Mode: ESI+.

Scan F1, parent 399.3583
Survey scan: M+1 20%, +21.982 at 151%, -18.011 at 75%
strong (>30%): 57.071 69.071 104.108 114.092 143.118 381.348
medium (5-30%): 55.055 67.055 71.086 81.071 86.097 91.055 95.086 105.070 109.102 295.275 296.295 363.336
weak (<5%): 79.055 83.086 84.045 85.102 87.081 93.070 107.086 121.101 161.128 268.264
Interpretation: Best ion formula, uncertain: C23H47N2O3+. Estimated probability 0.78. Retention time: 10.3 min. CE 60.
Peak formulas, by exact mass: 55.055 = C4H7+; 57.071 = C4H9+; 67.055 = C5H7+; 69.071 = C5H9+; 71.086 = C5H11+; 81.071 = C6H9+; 86.097 = C5H12N+; 91.055 = C7H7+; 95.086 = C7H11+; 104.108 = C5H14NO+; 105.070 = C8H9+; 107.086 = C8H11+; 109.102 = C8H13+; 114.092 = C6H12NO+; 143.118 = C7H15N2O+; 295.275 = C18H35N2O+

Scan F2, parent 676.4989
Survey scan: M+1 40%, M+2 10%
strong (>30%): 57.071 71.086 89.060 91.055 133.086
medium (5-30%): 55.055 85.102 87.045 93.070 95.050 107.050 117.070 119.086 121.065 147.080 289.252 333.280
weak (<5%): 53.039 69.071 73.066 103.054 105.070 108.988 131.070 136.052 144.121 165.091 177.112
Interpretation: Tentatively CCCCCCCCCCCCc1ccc(OCCOCCOCCOCCOCCOCCOCCOCCOCCO)cc1 or a related isomer (C36H66O10, [M+NH4]+). Estimated probability 0.52. Retention time: 11.1 min. CE 60.
Peak formulas, by exact mass: 53.039 = C4H5+; 55.055 = C4H7+; 57.071 = C4H9+; 71.086 = C5H11+; 85.102 = C6H13+; 87.045 = C4H7O2+; 91.055 = C7H7+; 93.070 = C7H9+; 95.050 = C6H7O+; 103.054 = C8H7+; 105.070 = C8H9+; 107.050 = C7H7O+; 117.070 = C9H9+; 119.086 = C9H11+; 121.065 = C8H9O+; 165.091 = C10H13O2+; 333.280 = C22H37O2+
Possible structures for C36H66O10 [M+NH4]+ (probability): CCCCCCCCCCCCc1ccc(OCCOCCOCCOCCOCCOCCOCCOCCOCCO)cc1: 31%; other: 69%

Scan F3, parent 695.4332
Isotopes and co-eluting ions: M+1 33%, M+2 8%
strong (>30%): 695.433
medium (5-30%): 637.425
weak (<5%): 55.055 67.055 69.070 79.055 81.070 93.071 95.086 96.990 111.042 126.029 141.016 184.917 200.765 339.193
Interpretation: Small ions: 95.086 C7H11+, 93.071 C7H9+, 81.070 C6H9+, 79.055 C6H7+, 69.070 C5H9+. Retention time: 11.0 min. CE 60.

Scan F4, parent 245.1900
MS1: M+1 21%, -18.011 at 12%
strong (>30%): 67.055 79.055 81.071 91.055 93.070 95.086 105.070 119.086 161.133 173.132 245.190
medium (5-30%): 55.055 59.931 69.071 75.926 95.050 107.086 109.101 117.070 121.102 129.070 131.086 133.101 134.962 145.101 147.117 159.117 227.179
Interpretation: Ranked ion formulas (unconfirmed): C17H25O+ 0.94. If C17H25O+: fragment formulas: 161.133 C12H17+, 159.117 C12H15+, 147.117 C11H15+, 145.101 C11H13+, 133.101 C10H13+, 131.086 C10H11+, 129.070 C10H9+, 121.102 C9H13+, 119.086 C9H11+, 117.070 C9H9+, 109.101 C8H13+, 107.086 C8H11+, 105.070 C8H9+, 95.086 C7H11+, 95.050 C6H7O+, 93.070 C7H9+, 91.055 C7H7+, 81.071 C6H9+, 79.055 C6H7+, 69.071 C5H9+, 67.055 C5H7+, 55.055 C4H7+. Retention time: 9.4 min. CE 60.

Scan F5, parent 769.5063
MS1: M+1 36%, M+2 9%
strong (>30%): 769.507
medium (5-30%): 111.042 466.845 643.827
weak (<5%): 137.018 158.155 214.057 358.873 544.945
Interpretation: Best ion formula, uncertain: C40H74NaO12+. This ion alone may not settle the call. Retention time: 11.2 min. CE 60.

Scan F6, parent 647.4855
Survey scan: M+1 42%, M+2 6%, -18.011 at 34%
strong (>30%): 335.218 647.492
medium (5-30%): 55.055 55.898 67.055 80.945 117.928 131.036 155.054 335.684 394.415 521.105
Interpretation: Small ions: 67.055 C5H7+. Retention time: 13.0 min. CE 60.

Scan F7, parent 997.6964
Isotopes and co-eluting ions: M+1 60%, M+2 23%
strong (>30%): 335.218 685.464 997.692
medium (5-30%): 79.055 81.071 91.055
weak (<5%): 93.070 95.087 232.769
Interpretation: Small ions: 91.055 C7H7+, 81.071 C6H9+, 79.055 C6H7+. Retention time: 12.9 min. CE 60.

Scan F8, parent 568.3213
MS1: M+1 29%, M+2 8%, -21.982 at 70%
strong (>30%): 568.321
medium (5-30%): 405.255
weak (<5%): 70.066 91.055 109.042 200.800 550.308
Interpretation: Small ions: 91.055 C7H7+, 70.066 C4H8N+. Often a marker: 91.055 (benzyl or tropylium), 70.066 (proline immonium); isomers are possible. Retention time: 8.9 min. CE 60.

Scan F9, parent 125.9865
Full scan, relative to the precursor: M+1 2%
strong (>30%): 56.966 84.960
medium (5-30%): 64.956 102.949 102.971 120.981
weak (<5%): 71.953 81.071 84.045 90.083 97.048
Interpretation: Likely calcium adduct ion: CaC3H4NO2+. Estimated probability 0.65. Retention time: 7.9 min. CE 60.

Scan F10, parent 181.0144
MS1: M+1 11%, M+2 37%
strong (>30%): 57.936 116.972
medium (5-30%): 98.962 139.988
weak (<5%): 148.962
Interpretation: Reads as inorganic or metal-containing ion. Estimated probability 0.80. Retention time: 9.7 min. CE 60.

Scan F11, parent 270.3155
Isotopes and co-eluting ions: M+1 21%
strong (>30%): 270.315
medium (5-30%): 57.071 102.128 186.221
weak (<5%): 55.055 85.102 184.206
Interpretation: Composition C18H40N+; not identified further. Likely class: Organonitrogen compounds. Estimated probability 1.00. Retention time: 10.3 min. CE 60.
Peak formulas, by exact mass: 55.055 = C4H7+; 57.071 = C4H9+; 85.102 = C6H13+; 102.128 = C6H16N+; 270.315 = precursor

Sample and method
Organism or sample type: Rattus norvegicus
Acquired on: Thermo Q Exactive Orbitrap
Time: 2 weeks
Material: feces
Dose: 0.07875 g/kg body weight
Health: CCl4-induced liver fibrosis
Treatment: Rhododendron molle extract
Sample metadata: sample source: RM
Title: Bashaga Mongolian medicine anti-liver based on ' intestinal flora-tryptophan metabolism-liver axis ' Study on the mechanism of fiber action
